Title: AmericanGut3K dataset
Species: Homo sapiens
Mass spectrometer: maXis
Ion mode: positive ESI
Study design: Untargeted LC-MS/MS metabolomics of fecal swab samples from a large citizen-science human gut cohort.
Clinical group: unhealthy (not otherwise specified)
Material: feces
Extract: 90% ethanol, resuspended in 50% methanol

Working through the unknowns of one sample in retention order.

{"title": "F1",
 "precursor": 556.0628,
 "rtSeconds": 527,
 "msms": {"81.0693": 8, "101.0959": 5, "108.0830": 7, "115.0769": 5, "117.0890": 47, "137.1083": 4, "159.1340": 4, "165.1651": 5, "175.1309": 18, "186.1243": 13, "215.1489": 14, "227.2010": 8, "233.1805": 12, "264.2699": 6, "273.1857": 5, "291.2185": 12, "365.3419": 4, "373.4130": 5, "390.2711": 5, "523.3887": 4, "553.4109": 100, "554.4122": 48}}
Fragments with one fitting formula: 101.0959 C6H13O+, 81.0693 C6H9+.

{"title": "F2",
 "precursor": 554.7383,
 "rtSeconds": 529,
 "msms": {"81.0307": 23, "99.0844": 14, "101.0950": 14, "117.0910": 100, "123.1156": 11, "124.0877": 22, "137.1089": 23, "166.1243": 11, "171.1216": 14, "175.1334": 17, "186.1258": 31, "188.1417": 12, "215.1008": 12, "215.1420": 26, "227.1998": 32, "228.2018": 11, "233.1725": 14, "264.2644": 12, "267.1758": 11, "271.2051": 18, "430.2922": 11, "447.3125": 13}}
Fragments with one fitting formula: 123.1156 C9H15+, 117.0910 C6H13O2+.

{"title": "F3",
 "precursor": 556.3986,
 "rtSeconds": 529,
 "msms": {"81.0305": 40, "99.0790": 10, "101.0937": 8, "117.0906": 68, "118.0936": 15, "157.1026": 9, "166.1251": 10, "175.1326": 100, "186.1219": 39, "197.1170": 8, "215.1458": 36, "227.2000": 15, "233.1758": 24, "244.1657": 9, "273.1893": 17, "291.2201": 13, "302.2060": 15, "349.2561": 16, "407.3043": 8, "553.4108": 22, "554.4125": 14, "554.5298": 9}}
Ion formula probably C34H54NO5+. This scan alone may not settle the call.

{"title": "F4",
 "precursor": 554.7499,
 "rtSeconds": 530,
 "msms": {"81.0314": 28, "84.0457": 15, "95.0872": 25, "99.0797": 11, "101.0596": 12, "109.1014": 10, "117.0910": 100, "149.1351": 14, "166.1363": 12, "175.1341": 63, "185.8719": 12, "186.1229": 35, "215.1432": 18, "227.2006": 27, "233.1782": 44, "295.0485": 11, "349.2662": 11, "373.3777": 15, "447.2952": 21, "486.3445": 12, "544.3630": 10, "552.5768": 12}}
Fragments with one fitting formula: 117.0910 C6H13O2+, 109.1014 C8H13+, 101.0596 C5H9O2+.

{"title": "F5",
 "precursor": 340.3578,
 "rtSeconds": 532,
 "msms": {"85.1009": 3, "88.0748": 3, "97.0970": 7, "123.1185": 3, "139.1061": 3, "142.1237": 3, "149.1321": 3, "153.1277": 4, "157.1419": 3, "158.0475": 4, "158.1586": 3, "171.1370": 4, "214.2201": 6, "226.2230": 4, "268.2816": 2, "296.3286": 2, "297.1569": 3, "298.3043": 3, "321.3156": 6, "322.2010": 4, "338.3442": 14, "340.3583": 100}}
The ion is C22H46NO+. This scan alone may not settle the call.

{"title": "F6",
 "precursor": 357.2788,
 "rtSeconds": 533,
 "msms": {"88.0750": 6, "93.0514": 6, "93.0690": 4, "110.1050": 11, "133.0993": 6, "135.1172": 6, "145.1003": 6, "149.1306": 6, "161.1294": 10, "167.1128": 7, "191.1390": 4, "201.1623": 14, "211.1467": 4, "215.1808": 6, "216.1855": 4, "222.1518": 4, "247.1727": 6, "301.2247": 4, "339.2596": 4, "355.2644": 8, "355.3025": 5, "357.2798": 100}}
Ion formula probably C24H37O2+.

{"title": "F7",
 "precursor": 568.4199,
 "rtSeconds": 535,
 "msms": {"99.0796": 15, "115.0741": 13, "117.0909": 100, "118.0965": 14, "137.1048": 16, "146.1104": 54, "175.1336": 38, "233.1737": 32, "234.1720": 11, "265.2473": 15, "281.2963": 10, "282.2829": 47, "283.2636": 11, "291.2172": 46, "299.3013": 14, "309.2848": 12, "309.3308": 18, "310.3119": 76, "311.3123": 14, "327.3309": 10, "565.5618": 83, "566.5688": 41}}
Ion formula probably C32H58NO7+. This scan alone may not settle the call.

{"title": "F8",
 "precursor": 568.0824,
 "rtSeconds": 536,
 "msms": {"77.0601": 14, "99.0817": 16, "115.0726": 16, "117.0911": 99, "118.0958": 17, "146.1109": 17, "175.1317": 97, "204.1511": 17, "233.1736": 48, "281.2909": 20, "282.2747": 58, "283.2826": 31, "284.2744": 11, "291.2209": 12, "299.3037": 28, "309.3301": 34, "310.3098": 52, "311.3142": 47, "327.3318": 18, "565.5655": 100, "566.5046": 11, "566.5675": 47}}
Fragments with one fitting formula: 117.0911 C6H13O2+, 77.0601 C3H9O2+.

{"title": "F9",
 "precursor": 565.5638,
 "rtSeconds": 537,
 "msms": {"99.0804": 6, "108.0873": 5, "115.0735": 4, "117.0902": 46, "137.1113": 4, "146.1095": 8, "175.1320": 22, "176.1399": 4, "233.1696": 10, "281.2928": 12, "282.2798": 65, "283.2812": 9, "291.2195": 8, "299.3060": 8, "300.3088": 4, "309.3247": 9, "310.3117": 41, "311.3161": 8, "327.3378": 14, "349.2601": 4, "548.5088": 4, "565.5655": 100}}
Ion formula probably C36H73N2O2+. This scan alone may not settle the call.

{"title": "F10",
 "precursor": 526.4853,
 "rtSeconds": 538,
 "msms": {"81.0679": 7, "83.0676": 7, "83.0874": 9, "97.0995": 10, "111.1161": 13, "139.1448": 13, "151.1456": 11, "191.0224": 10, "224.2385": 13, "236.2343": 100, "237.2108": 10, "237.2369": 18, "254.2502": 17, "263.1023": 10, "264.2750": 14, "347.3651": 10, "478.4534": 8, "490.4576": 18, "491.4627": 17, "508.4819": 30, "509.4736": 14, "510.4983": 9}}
The ion is C32H64NO4+. This scan alone may not settle the call. Some main peaks are unassigned, so the spectrum may be mixed.

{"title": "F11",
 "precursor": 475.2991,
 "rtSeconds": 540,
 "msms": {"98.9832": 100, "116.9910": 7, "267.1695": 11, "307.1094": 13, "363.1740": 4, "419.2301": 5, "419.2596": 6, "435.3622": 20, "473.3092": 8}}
Ion formula probably C28H44O4P+. This scan alone may not settle the call.
Annotated peaks: 98.9832 H4O4P+ | 267.1695 C12H28O4P+ | 307.1094 C16H20O4P+ (loss of C12H24) | 419.2301 C24H36O4P+ (loss of C4H8)
Possible structures for C28H43O4P [M+H]+ (probability): CC(C)(C)CC(C)(C)c1ccc(OP(=O)(O)Oc2ccc(C(C)(C)CC(C)(C)C)cc2)cc1 (11%) | bis(2,4-ditert-butylphenyl) hydrogen phosphate, CC(C)(C)c1ccc(OP(=O)(O)Oc2ccc(C(C)(C)C)cc2C(C)(C)C)c(C(C)(C)C)c1 (4%) | other (85%)

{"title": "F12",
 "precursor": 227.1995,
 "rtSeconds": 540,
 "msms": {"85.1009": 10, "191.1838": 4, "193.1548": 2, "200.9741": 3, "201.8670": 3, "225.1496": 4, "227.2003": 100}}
The ion is C14H27O2+. This scan alone may not settle the call.

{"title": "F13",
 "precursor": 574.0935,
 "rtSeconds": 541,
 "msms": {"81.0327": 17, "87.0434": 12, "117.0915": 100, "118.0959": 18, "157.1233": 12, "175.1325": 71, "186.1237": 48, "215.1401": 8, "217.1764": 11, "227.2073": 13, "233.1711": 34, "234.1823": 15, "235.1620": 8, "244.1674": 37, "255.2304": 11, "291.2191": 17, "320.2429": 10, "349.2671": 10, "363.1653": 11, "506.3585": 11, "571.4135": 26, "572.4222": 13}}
Fragments with one fitting formula: 117.0915 C6H13O2+, 87.0434 C4H7O2+.

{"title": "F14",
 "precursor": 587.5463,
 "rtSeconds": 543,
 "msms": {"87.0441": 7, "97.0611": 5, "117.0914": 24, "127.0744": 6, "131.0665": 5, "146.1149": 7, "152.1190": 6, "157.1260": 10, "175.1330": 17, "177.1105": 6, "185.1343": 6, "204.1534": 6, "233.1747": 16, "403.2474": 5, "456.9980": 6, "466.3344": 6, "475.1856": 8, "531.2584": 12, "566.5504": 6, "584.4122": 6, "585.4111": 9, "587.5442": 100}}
Ion formula probably C36H72N2NaO2+. Another ion of the same compound would help confirm this.

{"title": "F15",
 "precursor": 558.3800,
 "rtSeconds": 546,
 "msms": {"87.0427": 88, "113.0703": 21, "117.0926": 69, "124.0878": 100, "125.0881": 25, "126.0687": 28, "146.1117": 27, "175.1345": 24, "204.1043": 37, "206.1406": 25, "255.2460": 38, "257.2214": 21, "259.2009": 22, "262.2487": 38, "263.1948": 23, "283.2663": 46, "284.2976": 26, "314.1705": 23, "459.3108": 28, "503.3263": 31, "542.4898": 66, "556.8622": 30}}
Fragments with one fitting formula: 113.0703 C5H9N2O+, 87.0427 C4H7O2+.
